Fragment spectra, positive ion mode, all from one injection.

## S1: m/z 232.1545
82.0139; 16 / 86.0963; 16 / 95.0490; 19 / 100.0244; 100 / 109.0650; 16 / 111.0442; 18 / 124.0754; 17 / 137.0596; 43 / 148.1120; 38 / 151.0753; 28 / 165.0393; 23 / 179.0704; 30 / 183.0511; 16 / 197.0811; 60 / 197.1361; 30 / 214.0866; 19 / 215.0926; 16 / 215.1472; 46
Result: Ion formula probably C11H22NO4+. RT = 146 s

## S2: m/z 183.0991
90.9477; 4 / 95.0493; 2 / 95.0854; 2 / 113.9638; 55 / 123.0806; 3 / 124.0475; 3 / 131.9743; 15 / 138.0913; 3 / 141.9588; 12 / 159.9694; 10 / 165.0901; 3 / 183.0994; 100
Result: Ion formula probably C6H11N6O+. This spectrum alone may not be enough to confirm it. RT = 151 s

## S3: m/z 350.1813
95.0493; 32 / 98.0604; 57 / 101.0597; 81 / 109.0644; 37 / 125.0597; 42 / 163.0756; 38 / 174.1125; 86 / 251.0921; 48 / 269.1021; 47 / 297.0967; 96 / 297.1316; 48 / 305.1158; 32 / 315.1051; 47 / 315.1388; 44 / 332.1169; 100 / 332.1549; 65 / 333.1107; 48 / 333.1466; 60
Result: Ion formula probably C15H28NO8+. Another ion of the same compound would help confirm this. RT = 155 s.
Assigned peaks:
- 269.1021: C13H17O6+
- 251.0921: C13H15O5+
- 174.1125: C8H16NO3+
- 163.0756: C10H11O2+
- 125.0597: C7H9O2+
- 109.0644: C7H9O+
- 101.0597: C5H9O2+
- 98.0604: C5H8NO+
- 95.0493: C6H7O+

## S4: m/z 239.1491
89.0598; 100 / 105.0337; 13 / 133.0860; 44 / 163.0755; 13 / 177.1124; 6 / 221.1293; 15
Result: Tentatively pentaethylene glycol, OCCOCCOCCOCCOCCO (C10H22O6, [M+H]+). RT = 156 s.
Chance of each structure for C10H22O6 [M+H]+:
- pentaethylene glycol, OCCOCCOCCOCCOCCO 0.67
- not listed 0.33
Assigned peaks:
- 177.1124: C8H17O4+
- 133.0860: C6H13O3+
- 105.0337: C7H5O+
- 89.0598: C4H9O2+

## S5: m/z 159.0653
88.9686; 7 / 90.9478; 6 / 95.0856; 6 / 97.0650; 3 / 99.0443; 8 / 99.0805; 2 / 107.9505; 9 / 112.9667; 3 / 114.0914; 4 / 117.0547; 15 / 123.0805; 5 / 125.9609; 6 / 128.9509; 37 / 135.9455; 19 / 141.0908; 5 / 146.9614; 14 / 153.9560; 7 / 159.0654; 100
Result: Likely inorganic or metal-containing ion. RT = 157 s

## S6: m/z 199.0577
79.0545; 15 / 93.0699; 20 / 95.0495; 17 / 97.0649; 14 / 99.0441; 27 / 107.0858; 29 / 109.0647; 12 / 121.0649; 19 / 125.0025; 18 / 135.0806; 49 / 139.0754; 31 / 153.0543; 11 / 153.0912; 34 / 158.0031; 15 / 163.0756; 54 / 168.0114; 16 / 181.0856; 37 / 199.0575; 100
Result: Ion formula probably C7H12NaO5+. Another ion of the same compound would help confirm this. RT = 159 s

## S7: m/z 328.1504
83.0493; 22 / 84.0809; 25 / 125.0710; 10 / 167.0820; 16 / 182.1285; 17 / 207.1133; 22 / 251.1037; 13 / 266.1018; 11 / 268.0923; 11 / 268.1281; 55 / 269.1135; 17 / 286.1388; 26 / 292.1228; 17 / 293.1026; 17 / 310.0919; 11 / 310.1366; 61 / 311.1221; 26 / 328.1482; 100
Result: Mass differences fit C2H2O to 286.1388, C8H13NO5 to 125.0710. Low-mass fragments fit 167.0820 C8H11N2O2+, 125.0710 C6H9N2O+, 84.0809 C5H10N+, 83.0493 C5H7O+. Possible markers: 84.0809 (lysine or pipecolate immonium). RT = 160 s

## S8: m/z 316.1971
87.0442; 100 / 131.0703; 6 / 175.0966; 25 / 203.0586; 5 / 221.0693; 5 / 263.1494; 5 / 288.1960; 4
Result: Ion formula probably C12H30NO8+. RT = 164 s.
Assigned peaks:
- 263.1494: C12H23O6+
- 131.0703: C6H11O3+
- 87.0442: C4H7O2+

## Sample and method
Source given for the study: environmental samples
MS platform: Q Exactive
This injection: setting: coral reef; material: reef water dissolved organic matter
Study: Moorea2021 Diel PearlJam Recharge
Repository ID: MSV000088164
